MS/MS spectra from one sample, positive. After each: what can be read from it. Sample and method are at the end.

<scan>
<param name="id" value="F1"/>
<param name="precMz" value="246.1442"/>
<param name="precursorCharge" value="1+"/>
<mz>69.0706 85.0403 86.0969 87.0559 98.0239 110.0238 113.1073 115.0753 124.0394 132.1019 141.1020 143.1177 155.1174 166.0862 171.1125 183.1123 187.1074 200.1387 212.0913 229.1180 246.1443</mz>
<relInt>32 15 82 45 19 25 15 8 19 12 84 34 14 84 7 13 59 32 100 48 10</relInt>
<ann>"C5H9+ loss of C5H11N3O4" "C3H5N2O+ loss of C7H15NO3" "C5H12N+ loss of C5H8N2O4" "C3H7N2O+ loss of C7H13NO3" "C4H4NO2+ loss of C6H16N2O2" "C5H4NO2+ loss of C5H16N2O2" "C6H13N2+ loss of C4H7NO4" "C6H11O2+ loss of C4H9N3O2" "C6H6NO2+ loss of C4H14N2O2" "C6H14NO2+ loss of C4H6N2O2" "C7H13N2O+ loss of C3H7NO3" "C7H15N2O+ loss of C3H5NO3" "C8H15N2O+ loss of C2H5NO3" "C9H12NO2+ loss of CH8N2O2" "C8H15N2O2+ loss of C2H5NO2" "C9H15N2O2+ loss of CH5NO2" "C8H15N2O3+ loss of C2H5NO" "" "" "C10H17N2O4+ loss of NH3" "C10H20N3O4+ (precursor)"</ann>
</scan>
Ion C10H20N3O4+, likely [M+H]+ of C10H19N3O4; structure open. Class: Carboxylic acids and derivatives. tR 4.2 min.
Ranked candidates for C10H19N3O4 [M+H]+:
- 0.18 Asparaginyl-Isoleucine, CCC(C)C(NC(=O)C(N)CC(N)=O)C(=O)O
- 0.04 Asn-Leu, CC(C)CC(NC(=O)C(N)CC(N)=O)C(=O)O
- 0.78 none of these

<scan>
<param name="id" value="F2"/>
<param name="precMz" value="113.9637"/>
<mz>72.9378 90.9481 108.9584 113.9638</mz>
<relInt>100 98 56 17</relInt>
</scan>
Probably not a sample metabolite as such: iron adduct ion, FeC2H4NO+. tR 4.2 min.

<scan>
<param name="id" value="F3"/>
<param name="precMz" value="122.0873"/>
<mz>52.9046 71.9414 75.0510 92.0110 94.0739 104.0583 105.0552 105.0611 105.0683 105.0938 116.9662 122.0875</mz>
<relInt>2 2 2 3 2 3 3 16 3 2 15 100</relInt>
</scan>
Losses from the precursor: NH3 to 105.0611. tR 4.0 min.

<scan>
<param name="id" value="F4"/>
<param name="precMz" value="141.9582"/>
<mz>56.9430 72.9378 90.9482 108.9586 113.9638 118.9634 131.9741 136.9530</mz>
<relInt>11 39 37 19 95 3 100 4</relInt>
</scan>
Likely inorganic or metal-containing ion. tR 4.1 min.

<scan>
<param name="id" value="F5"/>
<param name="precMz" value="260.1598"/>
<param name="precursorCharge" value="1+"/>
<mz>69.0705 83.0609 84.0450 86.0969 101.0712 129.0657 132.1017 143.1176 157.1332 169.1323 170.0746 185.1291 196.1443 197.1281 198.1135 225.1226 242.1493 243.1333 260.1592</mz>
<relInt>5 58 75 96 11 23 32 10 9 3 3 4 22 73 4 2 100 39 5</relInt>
<ann>"C5H9+ loss of C6H13N3O4" "C4H7N2+ loss of C7H15NO4" "C4H6NO+ loss of C7H16N2O3" "C5H12N+ loss of C6H10N2O4" "C4H9N2O+ loss of C7H13NO3" "C5H9N2O2+ loss of C6H13NO2" "C6H14NO2+ loss of C5H8N2O2" "C7H15N2O+ loss of C4H7NO3" "C8H17N2O+ loss of C3H5NO3" "" "" "" "C10H18N3O+ loss of CH2O2 + H2O" "C10H17N2O2+ loss of CH5NO2" "" "" "" "" "C11H22N3O4+ (precursor)"</ann>
</scan>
Ion C11H22N3O4+, likely [M+H]+ of C11H21N3O4; structure open. Class: Carboxylic acids and derivatives. tR 4.2 min.
Ranked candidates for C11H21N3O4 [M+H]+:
- 0.10 Gln-Ile, CCC(C)C(NC(=O)C(N)CCC(N)=O)C(=O)O
- 0.06 Gln-Leu, CC(C)CC(NC(=O)C(N)CCC(N)=O)C(=O)O
- 0.84 none of these

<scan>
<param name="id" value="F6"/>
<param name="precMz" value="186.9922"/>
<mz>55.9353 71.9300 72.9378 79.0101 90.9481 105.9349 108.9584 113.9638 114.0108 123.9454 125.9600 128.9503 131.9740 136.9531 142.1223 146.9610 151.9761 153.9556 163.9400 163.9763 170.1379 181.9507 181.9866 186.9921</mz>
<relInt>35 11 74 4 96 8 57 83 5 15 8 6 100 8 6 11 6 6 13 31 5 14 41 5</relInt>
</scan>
Likely inorganic or metal-containing ion. tR 4.3 min.

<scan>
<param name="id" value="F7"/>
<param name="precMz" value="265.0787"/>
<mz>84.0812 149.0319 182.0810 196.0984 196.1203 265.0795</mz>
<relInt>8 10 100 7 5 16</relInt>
<ann>"C5H10N+ loss of C5H4NNaO5" "C5H6N2NaO2+ loss of C5H8O3" "C9H12NO3+ loss of CH2NNaO2" "" "" "C10H14N2NaO5+ (precursor)"</ann>
</scan>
[M+Na]+ of C10H14N2O5, probably Thymidine, Cc1cn(C2CC(O)C(CO)O2)c(=O)[nH]c1=O. Class: Pyrimidine nucleosides. Another ion of the same compound would help confirm this. tR 4.0 min.

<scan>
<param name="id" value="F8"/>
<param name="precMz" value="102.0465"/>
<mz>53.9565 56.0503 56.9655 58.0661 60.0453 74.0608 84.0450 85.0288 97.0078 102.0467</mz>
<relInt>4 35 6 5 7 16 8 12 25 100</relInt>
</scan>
Unassigned. tR 4.2 min.

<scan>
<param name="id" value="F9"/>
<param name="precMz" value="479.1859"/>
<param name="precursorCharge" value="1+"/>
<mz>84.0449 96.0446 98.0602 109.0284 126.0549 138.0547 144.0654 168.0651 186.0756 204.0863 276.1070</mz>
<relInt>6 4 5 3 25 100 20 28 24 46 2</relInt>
<ann>"C4H6NO+" "" "C5H8NO+" "" "C6H8NO2+" "C7H8NO2+" "C6H10NO3+" "C8H10NO3+" "C8H12NO4+" "C8H14NO5+" ""</ann>
</scan>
Likely (NAG)(NAM)-None, CC(=O)NC1C(OC2C(CO)OC(O)C(NC(C)=O)C2OC(C)C(=O)O)OC(CO)C(O)C1O or a close isomer (C19H32N2O13, [M+H-H2O]+). Class: Organooxygen compounds. tR 4.1 min.
Ranked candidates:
- 0.48 (NAG)(NAM)-None, CC(=O)NC1C(OC2C(CO)OC(O)C(NC(C)=O)C2OC(C)C(=O)O)OC(CO)C(O)C1O as [M+H-H2O]+
- 0.07 (NAG)(anNAM)-None, CC(=O)NC1C(OC2C3COC(O3)C(NC(C)=O)C2OC(C)C(=O)O)OC(CO)C(O)C1O as [M+H]+
- 0.07 beta-MurNAc-(1->4)-GlcpNAc, CC(=O)NC1C(O)OC(CO)C(OC2OC(CO)C(O)C(OC(C)C(=O)O)C2NC(C)=O)C1O as [M+H-H2O]+
- 0.03 CC(=O)NC1C(OC(=O)C(C)OC2C(O)C(CO)OC(O)C2NC(C)=O)OC(CO)C(O)C1O as [M+H-H2O]+
- 0.35 none of these

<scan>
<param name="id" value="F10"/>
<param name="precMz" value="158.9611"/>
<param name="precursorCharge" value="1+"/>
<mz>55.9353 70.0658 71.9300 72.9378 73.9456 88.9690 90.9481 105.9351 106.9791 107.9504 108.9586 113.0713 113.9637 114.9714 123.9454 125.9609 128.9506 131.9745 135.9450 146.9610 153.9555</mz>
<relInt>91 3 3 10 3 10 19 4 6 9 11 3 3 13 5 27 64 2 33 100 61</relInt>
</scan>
Likely inorganic or metal-containing ion. tR 3.9 min.

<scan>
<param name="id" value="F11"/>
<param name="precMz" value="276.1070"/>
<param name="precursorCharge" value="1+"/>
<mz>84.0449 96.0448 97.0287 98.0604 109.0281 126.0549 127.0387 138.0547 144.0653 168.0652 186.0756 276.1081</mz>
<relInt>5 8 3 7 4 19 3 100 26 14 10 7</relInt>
<ann>"C4H6NO+ loss of C7H12O6" "C5H6NO+ loss of C6H12O6" "" "C5H8NO+ loss of C6H10O6" "" "C6H8NO2+ loss of C5H10O5" "" "C7H8NO2+ loss of C4H10O5" "C6H10NO3+ loss of C5H8O4" "C8H10NO3+ loss of C3H8O4" "C8H12NO4+ loss of C3H6O3" "C11H18NO7+ (precursor)"</ann>
</scan>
Likely N-Acetylmuramic Acid, CC(=O)NC1C(O)OC(CO)C(O)C1OC(C)C(=O)O or a close isomer (C11H19NO8, [M+H-H2O]+). Class: Organooxygen compounds. tR 4.1 min.
Ranked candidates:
- 0.39 N-Acetylmuramic Acid, CC(=O)NC1C(O)OC(CO)C(O)C1OC(C)C(=O)O as [M+H-H2O]+
- 0.13 CC(O)=NC1C2OCC(O2)C(O)C1OC(C)C(=O)O as [M+H]+
- 0.48 none of these

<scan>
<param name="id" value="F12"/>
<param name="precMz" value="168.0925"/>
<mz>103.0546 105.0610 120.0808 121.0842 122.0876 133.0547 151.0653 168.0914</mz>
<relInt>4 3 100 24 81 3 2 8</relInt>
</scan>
Losses from the precursor: CH2O2 to 122.0876. tR 4.2 min.

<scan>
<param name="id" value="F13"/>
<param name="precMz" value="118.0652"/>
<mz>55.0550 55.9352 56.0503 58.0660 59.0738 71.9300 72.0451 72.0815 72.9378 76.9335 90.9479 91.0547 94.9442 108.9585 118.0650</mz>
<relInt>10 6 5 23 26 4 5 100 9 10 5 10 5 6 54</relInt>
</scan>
The ion is C8H8N+. This scan alone may not settle the call. tR 4.1 min.

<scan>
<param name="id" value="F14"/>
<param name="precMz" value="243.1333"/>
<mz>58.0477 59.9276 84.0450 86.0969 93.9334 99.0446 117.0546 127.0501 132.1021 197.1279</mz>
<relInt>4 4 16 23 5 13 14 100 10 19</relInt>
<ann>"" "" "C4H6NO+ loss of C7H13NO3" "C5H12N+ loss of C6H7NO4" "" "C5H7O2+ loss of C6H12N2O2" "C5H9O3+ loss of C6H10N2O" "C5H7N2O2+ loss of C6H12O2" "C6H14NO2+ loss of C5H5NO2" "C10H17N2O2+ loss of CH2O2"</ann>
</scan>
Ion C11H19N2O4+, likely [M+H]+ of C11H18N2O4; structure open. tR 4.1 min.

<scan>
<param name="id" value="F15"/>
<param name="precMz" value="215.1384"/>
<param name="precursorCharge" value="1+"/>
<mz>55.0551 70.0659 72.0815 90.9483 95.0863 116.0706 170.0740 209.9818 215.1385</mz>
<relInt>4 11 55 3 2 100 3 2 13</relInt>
<ann>"" "C4H8N+ loss of C6H11NO3" "C4H10N+ loss of C6H9NO3" "" "" "C5H10NO2+ loss of C5H9NO" "" "" "C10H19N2O3+ (precursor)"</ann>
</scan>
Likely Valylproline, CC(C)C(N)C(=O)N1CCCC1C(=O)O or a close isomer (C10H18N2O3, [M+H]+). Class: Carboxylic acids and derivatives. tR 4.2 min.
Ranked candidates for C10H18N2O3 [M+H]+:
- 0.76 Valylproline, CC(C)C(N)C(=O)N1CCCC1C(=O)O
- 0.24 none of these

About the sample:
Mass spectrometer: Q Exactive
Study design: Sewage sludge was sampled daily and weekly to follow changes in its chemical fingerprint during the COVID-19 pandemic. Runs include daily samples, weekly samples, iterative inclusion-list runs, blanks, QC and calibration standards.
Material: sewage sludge
Method: iterative inclusion list acquisition
Dataset: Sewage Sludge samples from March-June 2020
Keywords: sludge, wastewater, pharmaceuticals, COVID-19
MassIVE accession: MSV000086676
